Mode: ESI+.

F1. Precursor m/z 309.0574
>20%: 181.0106 [C6H6NaO5+], 199.0212 [C6H8NaO6+]
<20%: 57.0868, 68.9257, 92.0804, 97.0450, 186.9682, 190.1699, 217.0259, 309.0584 [C12H14NaO8+ (precursor)]
Annotation: C12H14NaO8+; most likely C12H14O8 as [M+Na]+. No structure assigned. Confidence 0.76. tR 235 s.
Ranked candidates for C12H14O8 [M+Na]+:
- 0.16 Diphenol glucuronide, O=C(O)C1OC(Oc2ccccc2O)C(O)C(O)C1O
- 0.14 O=C(O)C1OC(Oc2cccc(O)c2)C(O)C(O)C1O
- 0.07 Quinol glucuronide, O=C(O)C1OC(Oc2ccc(O)cc2)C(O)C(O)C1O
- 0.63 none of these

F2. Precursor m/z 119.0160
>20%: 73.0107 [C3H5S+ (loss of CH2O2)], 91.0212 [C3H7OS+ (loss of CO)], 91.0542, 119.0161 [C4H7O2S+ (precursor)]
<20%: 59.9305, 62.9902 [CH3OS+ (loss of C3H4O)], 69.0335 [C4H5O+ (loss of H2OS)], 72.9371, 90.9478
Annotation: Tentative composition C4H7O2S+. Confidence 0.64. tR 237 s.

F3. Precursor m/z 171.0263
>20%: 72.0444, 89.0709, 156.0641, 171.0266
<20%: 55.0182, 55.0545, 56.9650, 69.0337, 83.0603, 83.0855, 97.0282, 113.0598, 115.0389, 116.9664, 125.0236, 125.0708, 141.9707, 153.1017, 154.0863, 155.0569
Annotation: Ion formula C5H8NaO5+; adduct and structure open. This ion alone may not settle the call. tR 236 s.

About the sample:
Organism or sample type: Homo sapiens
Material: urine
Treatment: smokers
Method: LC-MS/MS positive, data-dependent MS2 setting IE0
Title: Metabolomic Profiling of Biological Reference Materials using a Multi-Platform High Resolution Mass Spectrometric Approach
Keywords: Metabolomics, Biofluid
